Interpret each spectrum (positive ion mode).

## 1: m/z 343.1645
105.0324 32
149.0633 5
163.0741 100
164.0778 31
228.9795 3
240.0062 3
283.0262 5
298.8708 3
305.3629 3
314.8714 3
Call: Ion formula probably C19H23N2O4+. This scan alone may not settle the call. tR 12.4 min.

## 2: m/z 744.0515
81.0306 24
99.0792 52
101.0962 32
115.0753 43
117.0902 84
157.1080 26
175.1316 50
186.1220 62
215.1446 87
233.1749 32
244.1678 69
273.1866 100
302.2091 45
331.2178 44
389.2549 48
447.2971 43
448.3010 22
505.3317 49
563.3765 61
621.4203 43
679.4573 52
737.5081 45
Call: By mass alone: 157.1080 C6H13N4O+, 101.0962 C6H13O+. No confident formula. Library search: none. tR 8.4 min.

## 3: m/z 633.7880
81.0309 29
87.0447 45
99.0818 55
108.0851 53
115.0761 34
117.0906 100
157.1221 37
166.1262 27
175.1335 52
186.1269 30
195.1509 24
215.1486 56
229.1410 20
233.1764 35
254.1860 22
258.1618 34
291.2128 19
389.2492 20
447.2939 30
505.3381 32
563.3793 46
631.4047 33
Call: By mass alone: 87.0447 C4H7O2+. No confident formula. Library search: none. tR 9.7 min.

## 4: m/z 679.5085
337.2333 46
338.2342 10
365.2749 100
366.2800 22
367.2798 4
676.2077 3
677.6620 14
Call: Ranked ion formulas (unconfirmed): C35H71N2O10+ 0.09. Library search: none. tR 9.6 min.

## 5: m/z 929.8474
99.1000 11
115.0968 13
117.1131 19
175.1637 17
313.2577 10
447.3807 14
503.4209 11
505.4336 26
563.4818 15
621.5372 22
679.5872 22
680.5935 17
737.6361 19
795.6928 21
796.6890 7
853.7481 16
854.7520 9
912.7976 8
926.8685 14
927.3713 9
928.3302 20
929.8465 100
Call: By mass alone: 117.1131 C4H13N4+, 115.0968 C4H11N4+. No confident formula. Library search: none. tR 9.5 min.

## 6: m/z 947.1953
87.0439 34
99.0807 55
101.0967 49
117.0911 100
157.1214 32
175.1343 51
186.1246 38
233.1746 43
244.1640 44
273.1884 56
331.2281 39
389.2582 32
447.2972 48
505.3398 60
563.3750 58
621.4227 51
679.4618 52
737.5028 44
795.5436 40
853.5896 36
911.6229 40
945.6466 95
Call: By mass alone: 117.0911 C6H13O2+, 101.0967 C6H13O+, 99.0807 C6H11O+, 87.0439 C4H7O2+. No confident formula. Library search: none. tR 9.8 min.

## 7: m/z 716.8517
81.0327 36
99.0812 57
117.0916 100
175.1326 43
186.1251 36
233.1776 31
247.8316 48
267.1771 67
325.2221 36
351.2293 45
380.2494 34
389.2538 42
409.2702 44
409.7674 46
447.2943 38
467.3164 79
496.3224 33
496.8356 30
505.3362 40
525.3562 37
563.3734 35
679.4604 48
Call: By mass alone: 117.0916 C6H13O2+, 99.0812 C6H11O+. No confident formula. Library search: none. tR 10.9 min.

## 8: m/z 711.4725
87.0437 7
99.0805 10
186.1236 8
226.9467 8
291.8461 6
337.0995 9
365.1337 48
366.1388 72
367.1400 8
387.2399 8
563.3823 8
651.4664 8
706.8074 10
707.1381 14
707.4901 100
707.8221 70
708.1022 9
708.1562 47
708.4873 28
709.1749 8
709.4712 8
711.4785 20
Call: By mass alone: 99.0805 C6H11O+, 87.0437 C4H7O2+. No confident formula. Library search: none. tR 10.6 min.

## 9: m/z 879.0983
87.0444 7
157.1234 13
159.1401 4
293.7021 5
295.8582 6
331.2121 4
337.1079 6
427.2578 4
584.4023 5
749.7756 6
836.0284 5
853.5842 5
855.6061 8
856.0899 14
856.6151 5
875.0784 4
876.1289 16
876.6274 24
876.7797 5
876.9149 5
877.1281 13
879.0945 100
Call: By mass alone: 87.0444 C4H7O2+. No confident formula. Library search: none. tR 10.0 min.

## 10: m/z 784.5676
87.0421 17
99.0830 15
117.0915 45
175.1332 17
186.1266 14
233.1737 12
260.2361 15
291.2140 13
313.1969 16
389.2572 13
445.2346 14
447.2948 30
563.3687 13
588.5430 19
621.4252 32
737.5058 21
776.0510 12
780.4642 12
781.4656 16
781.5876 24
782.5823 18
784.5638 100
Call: By mass alone: 117.0915 C6H13O2+. No confident formula. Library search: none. tR 8.5 min.

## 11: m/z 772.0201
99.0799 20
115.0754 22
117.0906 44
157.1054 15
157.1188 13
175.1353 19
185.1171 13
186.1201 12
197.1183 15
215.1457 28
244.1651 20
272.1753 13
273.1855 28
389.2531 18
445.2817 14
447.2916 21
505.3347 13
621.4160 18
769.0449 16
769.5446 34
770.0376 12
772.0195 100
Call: By mass alone: 115.0754 C6H11O2+. No confident formula. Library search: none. tR 8.6 min.

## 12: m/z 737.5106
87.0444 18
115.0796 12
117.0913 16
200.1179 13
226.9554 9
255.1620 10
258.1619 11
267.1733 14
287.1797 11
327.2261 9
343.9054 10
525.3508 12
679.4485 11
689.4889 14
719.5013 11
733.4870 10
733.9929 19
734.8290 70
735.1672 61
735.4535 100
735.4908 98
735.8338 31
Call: Precursor loses H2O to 719.5013. By mass alone: 117.0913 C6H13O2+, 87.0444 C4H7O2+. No confident formula. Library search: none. tR 11.0 min.

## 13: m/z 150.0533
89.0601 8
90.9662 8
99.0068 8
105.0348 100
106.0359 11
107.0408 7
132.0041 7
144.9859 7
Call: By mass alone: 89.0601 C4H9O2+. No confident formula. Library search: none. tR 12.8 min.

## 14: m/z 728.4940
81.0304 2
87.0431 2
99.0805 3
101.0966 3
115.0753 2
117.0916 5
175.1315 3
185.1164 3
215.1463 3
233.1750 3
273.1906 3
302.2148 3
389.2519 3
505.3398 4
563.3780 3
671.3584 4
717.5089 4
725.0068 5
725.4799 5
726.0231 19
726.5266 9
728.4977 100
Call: By mass alone: 117.0916 C6H13O2+, 115.0753 C6H11O2+, 101.0966 C6H13O+, 99.0805 C6H11O+, 87.0431 C4H7O2+. No confident formula. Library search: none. tR 8.3 min.

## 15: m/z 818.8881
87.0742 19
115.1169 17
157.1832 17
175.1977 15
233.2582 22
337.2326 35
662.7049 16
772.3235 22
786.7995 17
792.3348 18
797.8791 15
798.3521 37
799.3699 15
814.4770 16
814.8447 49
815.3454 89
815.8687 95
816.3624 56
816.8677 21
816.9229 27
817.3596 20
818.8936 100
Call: No confident formula. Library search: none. tR 9.6 min.

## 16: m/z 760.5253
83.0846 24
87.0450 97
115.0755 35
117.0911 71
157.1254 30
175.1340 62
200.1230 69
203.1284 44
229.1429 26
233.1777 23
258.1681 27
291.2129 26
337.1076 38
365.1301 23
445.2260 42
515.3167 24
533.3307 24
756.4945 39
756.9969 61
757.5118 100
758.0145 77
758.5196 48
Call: By mass alone: 117.0911 C6H13O2+, 115.0755 C6H11O2+, 83.0846 C6H11+. No confident formula. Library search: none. tR 8.7 min.

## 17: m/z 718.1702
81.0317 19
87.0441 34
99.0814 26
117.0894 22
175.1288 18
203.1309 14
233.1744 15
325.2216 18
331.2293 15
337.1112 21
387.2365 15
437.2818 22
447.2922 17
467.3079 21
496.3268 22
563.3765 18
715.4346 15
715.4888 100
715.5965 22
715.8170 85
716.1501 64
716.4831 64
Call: By mass alone: 87.0441 C4H7O2+. No confident formula. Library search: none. tR 10.7 min.

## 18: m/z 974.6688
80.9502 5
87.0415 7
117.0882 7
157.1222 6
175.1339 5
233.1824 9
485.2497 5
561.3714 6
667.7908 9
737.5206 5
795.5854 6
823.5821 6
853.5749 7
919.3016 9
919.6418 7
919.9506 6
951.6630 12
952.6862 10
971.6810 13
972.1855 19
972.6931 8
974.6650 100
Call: By mass alone: 157.1222 C9H17O2+. No confident formula. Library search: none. tR 9.9 min.

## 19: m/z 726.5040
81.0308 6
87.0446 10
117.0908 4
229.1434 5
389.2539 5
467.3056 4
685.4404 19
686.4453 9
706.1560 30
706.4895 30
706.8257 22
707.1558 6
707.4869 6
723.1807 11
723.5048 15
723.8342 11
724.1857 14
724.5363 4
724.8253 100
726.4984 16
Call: Ion formula probably C38H74NNaO8P+. Another ion of the same compound would help confirm this. tR 10.7 min.

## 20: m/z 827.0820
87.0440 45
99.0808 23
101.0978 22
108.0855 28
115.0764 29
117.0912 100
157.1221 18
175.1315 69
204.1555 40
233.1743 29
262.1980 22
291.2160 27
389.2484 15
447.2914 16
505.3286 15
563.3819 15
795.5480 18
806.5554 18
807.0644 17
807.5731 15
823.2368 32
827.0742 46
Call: By mass alone: 117.0912 C6H13O2+, 99.0808 C6H11O+, 87.0440 C4H7O2+. No confident formula. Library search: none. tR 9.0 min.

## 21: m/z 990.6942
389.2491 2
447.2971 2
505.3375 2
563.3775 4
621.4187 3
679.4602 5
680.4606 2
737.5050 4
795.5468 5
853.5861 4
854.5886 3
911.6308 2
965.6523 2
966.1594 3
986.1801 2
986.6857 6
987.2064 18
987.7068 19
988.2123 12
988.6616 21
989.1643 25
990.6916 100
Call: No confident formula. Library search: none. tR 10.1 min.

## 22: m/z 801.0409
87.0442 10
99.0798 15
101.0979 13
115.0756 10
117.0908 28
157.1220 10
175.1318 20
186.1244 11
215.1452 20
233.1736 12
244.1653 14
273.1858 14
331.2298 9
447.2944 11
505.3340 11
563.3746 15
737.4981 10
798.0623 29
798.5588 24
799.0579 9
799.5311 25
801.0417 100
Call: By mass alone: 115.0756 C6H11O2+, 87.0442 C4H7O2+. No confident formula. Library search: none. tR 8.8 min.

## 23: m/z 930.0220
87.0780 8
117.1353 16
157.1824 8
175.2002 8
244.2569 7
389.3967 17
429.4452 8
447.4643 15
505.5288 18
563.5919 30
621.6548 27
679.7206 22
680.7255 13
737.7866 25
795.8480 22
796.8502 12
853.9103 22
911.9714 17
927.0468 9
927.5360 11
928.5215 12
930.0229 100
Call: No confident formula. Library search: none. tR 9.5 min.

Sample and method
Organism or sample type: Homo sapiens
Acquired on: maXis
Preparation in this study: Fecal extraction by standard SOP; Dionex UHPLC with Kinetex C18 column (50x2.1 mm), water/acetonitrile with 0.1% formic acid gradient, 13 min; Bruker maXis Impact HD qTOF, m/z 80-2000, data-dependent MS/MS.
Run details: material: feces
Data set: Danone fermentation study
